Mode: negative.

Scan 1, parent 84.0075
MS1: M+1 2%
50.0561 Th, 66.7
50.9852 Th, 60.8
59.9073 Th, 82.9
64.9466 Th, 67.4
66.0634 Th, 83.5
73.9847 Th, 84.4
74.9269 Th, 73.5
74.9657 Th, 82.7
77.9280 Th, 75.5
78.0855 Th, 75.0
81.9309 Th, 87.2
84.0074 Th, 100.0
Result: Reads as inorganic or metal-containing ion. Confidence 0.65. Elutes at 639 s. CE 35.

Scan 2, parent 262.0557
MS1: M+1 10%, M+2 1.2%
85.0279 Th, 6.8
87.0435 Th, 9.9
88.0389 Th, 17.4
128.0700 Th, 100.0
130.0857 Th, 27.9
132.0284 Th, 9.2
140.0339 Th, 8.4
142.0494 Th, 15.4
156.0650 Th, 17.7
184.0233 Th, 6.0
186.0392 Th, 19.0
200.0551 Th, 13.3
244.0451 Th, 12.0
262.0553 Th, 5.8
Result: C9H12NO8-; most likely C9H13NO8 as [M-H]-. No structure assigned. Elutes at 657 s. CE 35.

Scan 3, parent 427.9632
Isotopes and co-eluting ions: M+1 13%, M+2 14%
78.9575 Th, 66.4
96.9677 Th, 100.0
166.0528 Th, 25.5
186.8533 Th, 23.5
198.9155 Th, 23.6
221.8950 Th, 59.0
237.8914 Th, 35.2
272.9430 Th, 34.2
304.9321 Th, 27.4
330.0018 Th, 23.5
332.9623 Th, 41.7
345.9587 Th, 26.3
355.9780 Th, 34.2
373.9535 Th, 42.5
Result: Reads as inorganic or metal-containing ion. Confidence 0.65. Elutes at 695 s. CE 40.

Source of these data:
Organism or sample type: Mus musculus
Instrument: Thermo Q Exactive Orbitrap
Health: normal pregnancy (euglycemic)
Material: maternal serum
Time: embryonic day 12
Treatment: 13C-glucose infusion of dam for 3 hours
Genotype: wild type dam
Project: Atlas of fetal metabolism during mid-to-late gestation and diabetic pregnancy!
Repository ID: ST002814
